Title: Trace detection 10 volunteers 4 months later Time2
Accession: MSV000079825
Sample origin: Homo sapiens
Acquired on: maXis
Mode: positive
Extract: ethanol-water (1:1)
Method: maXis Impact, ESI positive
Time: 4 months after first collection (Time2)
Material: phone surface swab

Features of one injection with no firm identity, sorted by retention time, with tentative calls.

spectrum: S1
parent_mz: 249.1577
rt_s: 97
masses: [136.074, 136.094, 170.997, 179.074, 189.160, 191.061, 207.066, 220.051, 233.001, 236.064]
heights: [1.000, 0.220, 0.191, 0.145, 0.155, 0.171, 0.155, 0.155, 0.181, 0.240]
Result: Tentative composition C12H22N2NaO2+. A better scan would help confirm this. Some main peaks are unassigned, so the spectrum may be mixed.

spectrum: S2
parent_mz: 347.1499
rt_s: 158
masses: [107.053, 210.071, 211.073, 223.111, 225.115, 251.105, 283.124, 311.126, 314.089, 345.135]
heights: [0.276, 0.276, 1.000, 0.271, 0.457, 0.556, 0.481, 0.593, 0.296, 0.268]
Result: Tentative composition C19H23O6+. Some main peaks are unassigned, so the spectrum may be mixed.

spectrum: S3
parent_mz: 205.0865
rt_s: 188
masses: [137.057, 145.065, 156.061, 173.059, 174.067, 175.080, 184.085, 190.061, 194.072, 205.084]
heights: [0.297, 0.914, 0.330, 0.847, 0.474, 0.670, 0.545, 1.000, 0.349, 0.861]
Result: Tentative composition C12H13O3+.

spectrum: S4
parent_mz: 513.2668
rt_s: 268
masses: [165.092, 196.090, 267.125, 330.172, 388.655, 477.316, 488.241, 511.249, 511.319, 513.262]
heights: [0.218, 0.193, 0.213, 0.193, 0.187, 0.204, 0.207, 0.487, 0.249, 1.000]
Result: Tentative composition C24H42NaO10+. This ion alone may not settle the call.

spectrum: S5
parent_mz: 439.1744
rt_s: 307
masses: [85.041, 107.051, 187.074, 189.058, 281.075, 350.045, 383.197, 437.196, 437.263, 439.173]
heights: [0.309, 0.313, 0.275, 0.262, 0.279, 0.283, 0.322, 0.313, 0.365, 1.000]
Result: Tentative composition C20H32KO8+. This ion alone may not settle the call.

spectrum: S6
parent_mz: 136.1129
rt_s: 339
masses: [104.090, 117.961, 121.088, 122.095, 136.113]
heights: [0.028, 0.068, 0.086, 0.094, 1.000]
label: [null, null, null, "C8H12N+ (loss of CH2)", "precursor"]
Result: Tentative composition C9H14N+.

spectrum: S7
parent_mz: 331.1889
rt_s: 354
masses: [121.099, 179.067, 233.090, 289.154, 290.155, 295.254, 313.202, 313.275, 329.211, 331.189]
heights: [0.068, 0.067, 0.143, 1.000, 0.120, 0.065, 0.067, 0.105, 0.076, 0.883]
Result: Tentative composition C18H28NaO4+. This ion alone may not settle the call. Some main peaks are unassigned, so the spectrum may be mixed.

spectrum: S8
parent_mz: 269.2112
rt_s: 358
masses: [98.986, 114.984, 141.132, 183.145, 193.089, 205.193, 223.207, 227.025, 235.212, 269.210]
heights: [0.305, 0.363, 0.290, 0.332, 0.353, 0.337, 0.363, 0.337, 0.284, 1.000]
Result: Tentative composition C16H29O3+. Some main peaks are unassigned, so the spectrum may be mixed.

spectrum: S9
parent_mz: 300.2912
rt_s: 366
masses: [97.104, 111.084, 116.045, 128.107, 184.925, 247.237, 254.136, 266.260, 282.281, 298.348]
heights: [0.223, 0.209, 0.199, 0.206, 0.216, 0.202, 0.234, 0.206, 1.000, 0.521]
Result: Tentative composition C18H38NO2+. Some main peaks are unassigned, so the spectrum may be mixed.

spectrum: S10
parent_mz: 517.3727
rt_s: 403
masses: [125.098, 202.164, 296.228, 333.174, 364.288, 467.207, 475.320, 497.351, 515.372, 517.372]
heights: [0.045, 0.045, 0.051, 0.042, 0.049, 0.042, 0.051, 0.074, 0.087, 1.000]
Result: Tentative composition C26H54NaO8+. This ion alone may not settle the call.

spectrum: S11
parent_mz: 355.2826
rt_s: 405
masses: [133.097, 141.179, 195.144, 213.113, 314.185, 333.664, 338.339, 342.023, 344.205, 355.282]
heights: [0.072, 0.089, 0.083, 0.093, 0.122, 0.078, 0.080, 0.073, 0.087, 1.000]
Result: Tentative composition C21H39O4+. A better scan would help confirm this.

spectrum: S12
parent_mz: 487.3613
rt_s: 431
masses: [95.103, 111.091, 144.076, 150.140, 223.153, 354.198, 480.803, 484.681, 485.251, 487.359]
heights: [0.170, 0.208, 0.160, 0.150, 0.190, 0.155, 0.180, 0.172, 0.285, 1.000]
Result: Tentative composition C25H52NaO7+. This ion alone may not settle the call. Some main peaks are unassigned, so the spectrum may be mixed.

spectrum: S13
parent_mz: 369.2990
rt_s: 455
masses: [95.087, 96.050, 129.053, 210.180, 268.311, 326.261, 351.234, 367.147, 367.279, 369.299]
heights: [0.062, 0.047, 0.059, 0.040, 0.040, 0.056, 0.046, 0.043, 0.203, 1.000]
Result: Tentative composition C20H42NaO4+. This ion alone may not settle the call.

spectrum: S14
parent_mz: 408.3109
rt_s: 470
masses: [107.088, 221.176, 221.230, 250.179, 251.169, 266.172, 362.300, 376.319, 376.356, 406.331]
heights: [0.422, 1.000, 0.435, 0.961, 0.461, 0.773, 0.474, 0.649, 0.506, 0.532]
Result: Tentative composition C24H42NO4+.

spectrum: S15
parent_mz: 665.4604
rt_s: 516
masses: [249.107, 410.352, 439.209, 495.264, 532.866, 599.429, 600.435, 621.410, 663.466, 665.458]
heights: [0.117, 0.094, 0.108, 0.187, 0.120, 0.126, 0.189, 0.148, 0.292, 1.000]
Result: Tentative composition C36H66NaO9+. This spectrum alone may not be enough to confirm it.

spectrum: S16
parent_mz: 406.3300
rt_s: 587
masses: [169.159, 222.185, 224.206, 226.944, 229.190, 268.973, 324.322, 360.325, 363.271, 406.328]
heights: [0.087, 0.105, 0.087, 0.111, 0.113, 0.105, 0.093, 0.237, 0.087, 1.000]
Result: Tentative composition C25H44NO3+. A better scan would help confirm this.

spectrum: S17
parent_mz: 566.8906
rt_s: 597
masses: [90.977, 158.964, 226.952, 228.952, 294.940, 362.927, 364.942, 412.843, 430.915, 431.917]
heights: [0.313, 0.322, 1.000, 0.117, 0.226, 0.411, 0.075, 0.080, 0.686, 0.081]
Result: Reads as inorganic or metal-containing ion.
